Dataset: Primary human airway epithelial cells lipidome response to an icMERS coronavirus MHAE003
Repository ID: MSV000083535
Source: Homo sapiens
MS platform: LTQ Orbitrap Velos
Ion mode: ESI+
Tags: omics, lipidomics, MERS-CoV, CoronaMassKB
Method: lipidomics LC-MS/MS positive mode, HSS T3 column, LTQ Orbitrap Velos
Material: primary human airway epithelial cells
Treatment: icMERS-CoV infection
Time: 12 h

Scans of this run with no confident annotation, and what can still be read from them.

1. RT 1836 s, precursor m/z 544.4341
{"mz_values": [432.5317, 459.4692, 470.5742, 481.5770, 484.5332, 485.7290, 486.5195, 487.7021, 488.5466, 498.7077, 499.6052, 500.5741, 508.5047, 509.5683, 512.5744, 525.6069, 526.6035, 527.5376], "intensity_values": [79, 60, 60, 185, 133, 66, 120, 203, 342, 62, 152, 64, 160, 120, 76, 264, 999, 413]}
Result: Tentative composition C34H58NO4+. A better scan would help confirm this.

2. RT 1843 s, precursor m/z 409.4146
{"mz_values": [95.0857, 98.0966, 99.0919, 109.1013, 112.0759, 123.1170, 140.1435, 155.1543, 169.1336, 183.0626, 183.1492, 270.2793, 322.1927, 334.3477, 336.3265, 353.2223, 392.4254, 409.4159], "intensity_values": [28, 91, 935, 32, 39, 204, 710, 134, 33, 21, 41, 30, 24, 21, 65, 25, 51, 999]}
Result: Tentative formulas, best first: C26H53N2O+, score 0.30. Fragments with one fitting formula: 155.1543 C9H19N2+, 140.1435 C9H18N+, 123.1170 C9H15+, 99.0919 C5H11N2+, 98.0966 C6H12N+.

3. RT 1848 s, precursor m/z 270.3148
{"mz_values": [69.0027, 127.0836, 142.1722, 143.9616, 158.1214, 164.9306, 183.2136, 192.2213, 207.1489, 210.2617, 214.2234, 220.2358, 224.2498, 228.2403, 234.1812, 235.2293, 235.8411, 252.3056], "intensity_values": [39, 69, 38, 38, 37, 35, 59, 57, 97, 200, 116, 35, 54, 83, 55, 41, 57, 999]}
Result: Tentative composition C18H40N+.

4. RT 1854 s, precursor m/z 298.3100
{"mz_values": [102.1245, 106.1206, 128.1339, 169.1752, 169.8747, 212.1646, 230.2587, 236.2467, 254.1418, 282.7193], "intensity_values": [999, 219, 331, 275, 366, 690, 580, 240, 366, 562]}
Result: Composition C19H40NO+; not identified further. Some main peaks are unassigned, so the spectrum may be mixed.

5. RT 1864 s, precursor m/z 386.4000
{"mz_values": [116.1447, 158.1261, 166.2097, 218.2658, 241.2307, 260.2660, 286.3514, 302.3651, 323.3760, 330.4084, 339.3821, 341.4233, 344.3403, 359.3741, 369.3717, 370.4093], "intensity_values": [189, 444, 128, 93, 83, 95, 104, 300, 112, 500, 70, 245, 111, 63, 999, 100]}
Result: Tentative composition C24H52NO2+.

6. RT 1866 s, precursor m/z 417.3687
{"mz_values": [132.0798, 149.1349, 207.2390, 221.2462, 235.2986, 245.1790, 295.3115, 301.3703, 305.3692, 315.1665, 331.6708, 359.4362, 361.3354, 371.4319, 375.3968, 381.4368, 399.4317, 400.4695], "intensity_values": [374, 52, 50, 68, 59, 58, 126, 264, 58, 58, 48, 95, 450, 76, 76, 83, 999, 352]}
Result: Tentative composition C26H50NaO2+. Another ion of the same compound would help confirm this.

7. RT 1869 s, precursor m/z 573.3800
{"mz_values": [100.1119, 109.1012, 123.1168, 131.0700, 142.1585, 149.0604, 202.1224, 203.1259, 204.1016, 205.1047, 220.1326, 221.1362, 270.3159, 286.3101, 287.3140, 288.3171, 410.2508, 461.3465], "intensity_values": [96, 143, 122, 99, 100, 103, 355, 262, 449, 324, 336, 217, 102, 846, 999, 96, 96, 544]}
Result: Fragments with one fitting formula: 142.1585 C9H20N+, 123.1168 C9H15+, 109.1012 C8H13+, 100.1119 C6H14N+.

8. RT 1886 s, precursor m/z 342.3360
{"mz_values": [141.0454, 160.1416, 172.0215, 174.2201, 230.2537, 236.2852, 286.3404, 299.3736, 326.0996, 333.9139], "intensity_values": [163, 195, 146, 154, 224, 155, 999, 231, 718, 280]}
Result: Tentative composition C21H44NO2+. Some main peaks are unassigned, so the spectrum may be mixed.

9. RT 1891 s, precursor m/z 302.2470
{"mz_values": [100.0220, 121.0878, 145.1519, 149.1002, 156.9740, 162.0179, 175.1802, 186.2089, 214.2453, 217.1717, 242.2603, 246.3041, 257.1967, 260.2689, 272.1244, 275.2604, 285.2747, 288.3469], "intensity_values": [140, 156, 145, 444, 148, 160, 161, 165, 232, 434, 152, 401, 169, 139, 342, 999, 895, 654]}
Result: Tentative composition C20H32NO+. A better scan would help confirm this.

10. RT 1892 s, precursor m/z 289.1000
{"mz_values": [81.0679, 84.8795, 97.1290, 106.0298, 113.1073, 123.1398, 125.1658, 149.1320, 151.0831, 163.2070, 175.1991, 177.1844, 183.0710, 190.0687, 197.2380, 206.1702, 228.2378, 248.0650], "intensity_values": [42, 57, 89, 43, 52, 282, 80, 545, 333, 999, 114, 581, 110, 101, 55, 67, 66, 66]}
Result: Unknown.

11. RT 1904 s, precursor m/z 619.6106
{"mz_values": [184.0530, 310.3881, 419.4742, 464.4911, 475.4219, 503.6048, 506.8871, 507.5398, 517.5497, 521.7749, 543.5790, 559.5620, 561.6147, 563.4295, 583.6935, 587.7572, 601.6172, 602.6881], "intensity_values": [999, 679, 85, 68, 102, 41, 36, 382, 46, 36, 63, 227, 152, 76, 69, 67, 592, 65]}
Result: Reads as inorganic or metal-containing ion.

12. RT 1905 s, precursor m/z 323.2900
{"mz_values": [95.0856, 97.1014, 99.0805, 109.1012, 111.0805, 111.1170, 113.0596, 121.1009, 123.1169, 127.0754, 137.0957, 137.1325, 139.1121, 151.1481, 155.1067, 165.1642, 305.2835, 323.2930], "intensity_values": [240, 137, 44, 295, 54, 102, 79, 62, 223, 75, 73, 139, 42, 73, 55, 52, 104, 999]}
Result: Fragments with one fitting formula: 123.1169 C9H15+, 121.1009 C9H13+, 111.1170 C8H15+, 109.1012 C8H13+, 97.1014 C7H13+, 95.0856 C7H11+.

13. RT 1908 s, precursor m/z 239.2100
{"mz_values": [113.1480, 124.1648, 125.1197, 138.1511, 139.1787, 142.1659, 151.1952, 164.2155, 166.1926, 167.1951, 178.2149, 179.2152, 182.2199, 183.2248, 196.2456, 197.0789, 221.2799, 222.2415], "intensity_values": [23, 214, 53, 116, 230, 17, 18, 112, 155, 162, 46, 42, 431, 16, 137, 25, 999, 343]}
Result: Tentative composition C14H27N2O+. A better scan would help confirm this. Some main peaks are unassigned, so the spectrum may be mixed.

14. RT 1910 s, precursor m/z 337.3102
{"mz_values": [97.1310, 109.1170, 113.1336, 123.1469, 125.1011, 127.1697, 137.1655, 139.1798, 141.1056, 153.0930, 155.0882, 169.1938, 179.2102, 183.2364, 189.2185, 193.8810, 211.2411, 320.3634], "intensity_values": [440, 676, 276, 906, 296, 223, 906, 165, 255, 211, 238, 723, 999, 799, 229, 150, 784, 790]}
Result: Composition C22H41O2+; not identified further. A better scan would help confirm this. Some main peaks are unassigned, so the spectrum may be mixed.

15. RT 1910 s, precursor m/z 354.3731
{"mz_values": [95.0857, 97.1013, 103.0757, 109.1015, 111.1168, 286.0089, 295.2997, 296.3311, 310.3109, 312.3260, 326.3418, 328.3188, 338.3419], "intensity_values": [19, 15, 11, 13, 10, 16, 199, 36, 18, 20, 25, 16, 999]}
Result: Tentative composition C23H48NO+.
Peak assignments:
  m/z 295.2997 C20H39O+ (loss of C3H9N)
  m/z 338.3419 C22H44NO+ (loss of CH4)
